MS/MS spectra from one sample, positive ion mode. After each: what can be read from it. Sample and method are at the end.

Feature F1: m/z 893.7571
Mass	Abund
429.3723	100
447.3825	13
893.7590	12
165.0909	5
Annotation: Tentative composition C58H101O6+. It comes off at 5.5 min.
Peaks:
893.7590 = precursor
447.3825 = C29H51O3+
429.3723 = C29H49O2+
165.0909 = C10H13O2+

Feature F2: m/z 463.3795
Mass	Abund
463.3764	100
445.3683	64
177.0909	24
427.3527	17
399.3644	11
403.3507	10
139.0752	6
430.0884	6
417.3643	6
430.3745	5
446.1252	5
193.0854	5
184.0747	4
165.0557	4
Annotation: Formula candidates: C29H51O4+ 0.71. If right, neutral C29H50O4, [M+H]+. If C29H51O4+: fragment formulas: 445.3683 C29H49O3+, 399.3644 C28H47O+, 193.0854 C11H13O3+, 177.0909 C11H13O2+, 139.0752 C8H11O2+. Precursor loses H2O to 445.3683, CH2O2 + H2O to 399.3644. It comes off at 5.6 min.

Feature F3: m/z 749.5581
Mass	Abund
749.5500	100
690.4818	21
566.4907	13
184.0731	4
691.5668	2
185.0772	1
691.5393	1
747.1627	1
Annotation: Formula candidates: C43H78N2O6P+ 0.12. It comes off at 5.7 min.

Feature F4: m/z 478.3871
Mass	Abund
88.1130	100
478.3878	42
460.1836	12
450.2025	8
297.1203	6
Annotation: Formula candidates: C29H52NO4+ 0.13. Low-mass fragments fit 88.1130 C5H14N+. It comes off at 6.2 min.

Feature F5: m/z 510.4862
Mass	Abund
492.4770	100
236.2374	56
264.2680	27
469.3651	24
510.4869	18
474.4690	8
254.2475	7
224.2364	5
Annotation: A weak lead: Cer 32:1;O2, C32H63NO3, [M+H]+. It comes off at 6.2 min.
Peaks:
510.4869 = precursor
492.4770 = C32H62NO2+ (H2O lost)
474.4690 = C32H60NO+ (2 H2O lost)
264.2680 = C18H34N+
254.2475 = C16H32NO+
236.2374 = C16H30N+
224.2364 = C15H30N+

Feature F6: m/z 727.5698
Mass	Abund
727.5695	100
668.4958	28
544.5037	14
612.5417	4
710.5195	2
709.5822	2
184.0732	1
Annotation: Likely formula C39H81N2O6P ([M+Na]+, ion C39H81N2NaO6P+). Likely class: Sphingolipids. It comes off at 6.3 min.
Peaks:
727.5695 = precursor
668.4958 = C36H72NNaO6P+ (C3H9N lost)
612.5417 = C35H76NNaO3P+

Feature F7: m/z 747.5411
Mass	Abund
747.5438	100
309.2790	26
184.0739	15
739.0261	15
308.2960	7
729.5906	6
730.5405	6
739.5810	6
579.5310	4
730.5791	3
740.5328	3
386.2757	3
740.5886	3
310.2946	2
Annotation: Tentative composition C43H76N2O6P+. It comes off at 6.3 min.
Peaks:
747.5438 = precursor
730.5405 = C43H75N2O5P+•
309.2790 = C20H37O2+
308.2960 = C20H38NO+
184.0739 = C5H15NO4P+

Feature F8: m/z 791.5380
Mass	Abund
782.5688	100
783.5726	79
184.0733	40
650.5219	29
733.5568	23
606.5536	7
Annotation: Tentative composition C45H77NO8P+. The selected precursor is its M+1 isotope peak. It comes off at 6.4 min.

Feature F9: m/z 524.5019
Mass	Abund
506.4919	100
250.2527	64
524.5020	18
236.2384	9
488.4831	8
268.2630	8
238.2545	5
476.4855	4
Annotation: A weak lead: Cer 33:1;O2, C33H65NO3, [M+H]+. It comes off at 6.5 min.
Peaks:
524.5020 = precursor
506.4919 = C33H64NO2+ (H2O lost)
488.4831 = C33H62NO+ (2 H2O lost)
476.4855 = C32H62NO+ (CH4O2 lost)
268.2630 = C17H34NO+
250.2527 = C17H32N+
236.2384 = C16H30N+

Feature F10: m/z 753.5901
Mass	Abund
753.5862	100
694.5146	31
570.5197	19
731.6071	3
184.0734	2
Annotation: Likely the lipid SM 36:1;O2 (C41H83N2O6P, [M+Na]+). It comes off at 6.7 min.
Peaks:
753.5862 = precursor
694.5146 = C38H74NNaO6P+ (C3H9N lost)

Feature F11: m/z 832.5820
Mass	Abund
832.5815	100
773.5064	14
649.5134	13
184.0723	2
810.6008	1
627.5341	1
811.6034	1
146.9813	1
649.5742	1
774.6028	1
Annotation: Likely formula C46H84NO8P ([M+Na]+, ion C46H84NNaO8P+). Likely class: Glycerophospholipids. It comes off at 7.2 min.
Peaks:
832.5815 = precursor
773.5064 = C43H75NaO8P+ (C3H9N lost)
146.9813 = C2H5NaO4P+

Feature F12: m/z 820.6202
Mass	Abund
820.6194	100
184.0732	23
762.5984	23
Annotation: Likely formula C48H86NO7P ([M+H]+, ion C48H87NO7P+). Likely class: Glycerophospholipids. It comes off at 7.5 min.
Peaks:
820.6194 = precursor
184.0732 = C5H15NO4P+

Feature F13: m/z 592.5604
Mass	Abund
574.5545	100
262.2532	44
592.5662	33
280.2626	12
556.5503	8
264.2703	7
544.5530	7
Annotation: A weak lead: Cer 38:2;O2, C38H73NO3, [M+H]+. It comes off at 7.6 min.
Peaks:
592.5662 = precursor
574.5545 = C38H72NO2+ (H2O lost)
280.2626 = C18H34NO+
262.2532 = C18H32N+

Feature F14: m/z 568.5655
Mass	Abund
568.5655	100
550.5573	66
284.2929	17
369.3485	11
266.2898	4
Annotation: Reads as inorganic or metal-containing ion. It comes off at 7.8 min.

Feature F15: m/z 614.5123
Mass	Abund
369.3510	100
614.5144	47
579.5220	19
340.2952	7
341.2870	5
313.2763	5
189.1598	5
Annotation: Tentative composition C39H68NO4+. It comes off at 7.9 min.
Peaks:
614.5144 = precursor
369.3510 = C27H45+
Chance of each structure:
CCOC(=O)CCCCN(C(=O)OC(C)(C)C)C1CCC2(C)C(=CCC3C2CCC2(C)C(C(C)CCCC(C)C)CCC32)C1 as [M+H]+ (0.08)
CCC(C)C(=O)OC1CCC(C(=O)OC2CCC3(C)C(=CCC4C3CCC3(C)C(C(C)CCCC(C)C)CCC43)C2)CC1 as [M+NH4]+ (0.05)
something else (0.87)

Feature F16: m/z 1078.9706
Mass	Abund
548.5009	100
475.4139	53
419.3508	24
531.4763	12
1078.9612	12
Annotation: Ion formula C70H128NO6+; adduct and structure open. Another ion of the same compound would help confirm this. It comes off at 8.3 min.

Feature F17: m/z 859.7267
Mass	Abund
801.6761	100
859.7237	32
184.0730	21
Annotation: A weak lead: SM 44:1;O3, C49H99N2O7P, [M+H]+. It comes off at 8.3 min.
Peaks:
859.7237 = precursor
801.6761 = C47H94O7P+ (C2H6N2 lost)
184.0730 = C5H15NO4P+

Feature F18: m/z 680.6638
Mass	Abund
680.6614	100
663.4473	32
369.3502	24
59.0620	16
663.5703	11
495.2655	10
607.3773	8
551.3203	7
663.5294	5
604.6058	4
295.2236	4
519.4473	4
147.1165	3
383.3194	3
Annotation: Low-mass fragments fit 147.1165 C11H15+. It comes off at 8.5 min.

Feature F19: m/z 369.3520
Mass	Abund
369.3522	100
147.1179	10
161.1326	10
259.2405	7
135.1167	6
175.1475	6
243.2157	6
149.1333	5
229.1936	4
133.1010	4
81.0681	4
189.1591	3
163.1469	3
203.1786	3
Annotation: Ion formula C27H45+; adduct and structure open. It comes off at 8.6 min.

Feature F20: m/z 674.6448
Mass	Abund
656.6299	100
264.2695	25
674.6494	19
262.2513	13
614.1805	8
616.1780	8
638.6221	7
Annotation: A weak lead: Cer 44:3;O2, C44H83NO3, [M+H]+. It comes off at 8.6 min.
Peaks:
674.6494 = precursor
656.6299 = C44H82NO2+ (H2O lost)
638.6221 = C44H80NO+ (2 H2O lost)
264.2695 = C18H34N+
262.2513 = C18H32N+

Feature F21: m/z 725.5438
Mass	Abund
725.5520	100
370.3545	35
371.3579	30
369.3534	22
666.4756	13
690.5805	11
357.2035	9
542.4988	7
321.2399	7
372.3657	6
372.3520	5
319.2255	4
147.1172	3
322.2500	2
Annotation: Tentative composition C47H74NaO4+. It comes off at 8.6 min.
Peaks:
725.5520 = precursor
369.3534 = C27H45+
321.2399 = C18H34NaO3+
147.1172 = C11H15+
Chance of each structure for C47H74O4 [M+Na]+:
CCCCCC(O)C=CC1C(=O)C=CC1CC=CCCCC(=O)OC1CCC2(C)C(=CCC3C2CCC2(C)C(C(C)CCCC(C)C)CCC32)C1 (0.46)
something else (0.54)

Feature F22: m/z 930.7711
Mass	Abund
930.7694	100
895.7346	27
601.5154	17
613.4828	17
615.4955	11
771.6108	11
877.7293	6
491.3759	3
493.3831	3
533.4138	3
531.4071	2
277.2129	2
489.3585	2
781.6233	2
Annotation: Likely formula C57H100O8 ([M+NH4]+, ion C57H104NO8+). Likely class: Glycerolipids. It comes off at 8.6 min.
Peaks:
930.7694 = precursor
895.7346 = C57H99O7+ (H2O + NH3 lost)
877.7293 = C57H97O6+ (2 H2O + NH3 lost)
771.6108 = C48H83O7+
615.4955 = C39H67O5+
613.4828 = C39H65O5+
601.5154 = C39H69O4+
531.4071 = C33H55O5+
493.3831 = C37H49+
489.3585 = C30H49O5+

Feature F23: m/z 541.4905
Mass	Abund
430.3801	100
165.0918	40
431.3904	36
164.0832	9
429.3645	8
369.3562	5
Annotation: Formula candidates: C32H65N2O4+ 0.27. It comes off at 8.8 min.

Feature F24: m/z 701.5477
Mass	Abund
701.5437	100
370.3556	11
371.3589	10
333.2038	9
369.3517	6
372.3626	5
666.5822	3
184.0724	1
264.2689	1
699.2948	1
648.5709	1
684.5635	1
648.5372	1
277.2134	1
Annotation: Tentative composition C45H74NaO4+. Likely class: Steroids and steroid derivatives. Another ion of the same compound would help confirm this. It comes off at 8.9 min.
Peaks:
701.5437 = precursor
369.3517 = C27H45+
277.2134 = C16H30NaO2+
184.0724 = C9H12O4+•

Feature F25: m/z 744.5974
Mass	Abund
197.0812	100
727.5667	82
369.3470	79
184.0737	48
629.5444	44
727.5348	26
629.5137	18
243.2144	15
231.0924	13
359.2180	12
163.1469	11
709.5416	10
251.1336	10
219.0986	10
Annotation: No annotation. It comes off at 8.9 min.

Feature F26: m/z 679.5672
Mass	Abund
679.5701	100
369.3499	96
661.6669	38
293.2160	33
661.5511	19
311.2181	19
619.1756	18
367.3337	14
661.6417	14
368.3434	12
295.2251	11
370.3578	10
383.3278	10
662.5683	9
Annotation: Tentative composition C45H75O4+. Likely class: Steroids and steroid derivatives. It comes off at 9.0 min.
Peaks:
679.5701 = precursor
661.5511 = C45H73O3+ (H2O lost)
370.3578 = C27H46+•
369.3499 = C27H45+
368.3434 = C27H44+•
367.3337 = C27H43+
295.2251 = C18H31O3+

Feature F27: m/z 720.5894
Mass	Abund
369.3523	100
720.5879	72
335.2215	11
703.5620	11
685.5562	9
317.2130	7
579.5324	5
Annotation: Tentatively CCCCCC(O)C=CC1C(=O)C=CC1CC=CCCCC(=O)OC1CCC2(C)C(=CCC3C2CCC2(C)C(C(C)CCCC(C)C)CCC32)C1 (C47H74O4, [M+NH4]+). Likely class: Steroids and steroid derivatives. It comes off at 9.1 min.
Peaks:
720.5879 = precursor
703.5620 = C47H75O4+ (NH3 lost)
685.5562 = C47H73O3+ (H2O + NH3 lost)
579.5324 = C37H71O4+
369.3523 = C27H45+
335.2215 = C20H31O4+
Chance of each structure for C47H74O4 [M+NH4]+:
CCCCCC(O)C=CC1C(=O)C=CC1CC=CCCCC(=O)OC1CCC2(C)C(=CCC3C2CCC2(C)C(C(C)CCCC(C)C)CCC32)C1 (0.61)
something else (0.39)

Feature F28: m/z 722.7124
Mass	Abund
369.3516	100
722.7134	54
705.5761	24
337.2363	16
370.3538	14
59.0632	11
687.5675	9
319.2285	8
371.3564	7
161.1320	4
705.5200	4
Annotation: Formula candidates: C50H92NO+ 0.28. It comes off at 9.1 min.

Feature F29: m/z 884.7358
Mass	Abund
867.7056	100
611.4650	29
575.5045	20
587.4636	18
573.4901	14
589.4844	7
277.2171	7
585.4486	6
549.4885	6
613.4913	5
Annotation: Likely formula C55H94O7 ([M+NH4]+, ion C55H98NO7+). Likely class: Glycerolipids. It comes off at 9.1 min.
Peaks:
867.7056 = C55H95O7+ (NH3 lost)
611.4650 = C39H63O5+
589.4844 = C37H65O5+
587.4636 = C37H63O5+
585.4486 = C37H61O5+
575.5045 = C37H67O4+
573.4901 = C37H65O4+
549.4885 = C35H65O4+
277.2171 = C18H29O2+

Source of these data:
Species: Homo sapiens
Study design: Lipidomics of retinal exudates in Coats disease, comparing subretinal fluid and cyst/blood-derived material with plasma from patients and a control. Pooled plasma, lipid standards and experiment pools serve as quality and reference samples.
Clinical group: Coats disease
Dataset: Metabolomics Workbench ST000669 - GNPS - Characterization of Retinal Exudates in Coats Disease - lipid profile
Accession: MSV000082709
